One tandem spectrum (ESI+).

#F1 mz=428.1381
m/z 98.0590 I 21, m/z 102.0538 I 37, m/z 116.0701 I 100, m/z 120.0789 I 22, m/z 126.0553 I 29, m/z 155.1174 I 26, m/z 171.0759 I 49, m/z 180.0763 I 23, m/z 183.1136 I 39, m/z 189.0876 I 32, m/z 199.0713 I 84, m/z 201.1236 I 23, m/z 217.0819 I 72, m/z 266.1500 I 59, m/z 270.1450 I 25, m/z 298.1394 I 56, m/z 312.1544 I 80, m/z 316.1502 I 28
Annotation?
By mass alone: 116.0701 C5H10NO2+, 102.0538 C4H8NO2+. It comes off at 2.1 min.

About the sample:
Organism or sample type: Photorhabdus or Xenorhabdus
Acquired on: impact
Study design: A screen of 114 Photorhabdus and Xenorhabdus strains from Thailand, each extracted with methanol after growth in two different media. The aim is to profile the secondary metabolites of the strains.
Preparation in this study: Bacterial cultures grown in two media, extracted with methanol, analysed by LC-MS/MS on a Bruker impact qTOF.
Method: Bruker impact qTOF LC-MS/MS
Material: bacterial culture extract
Extract: methanol
Title: PhotoXeno Thai screen
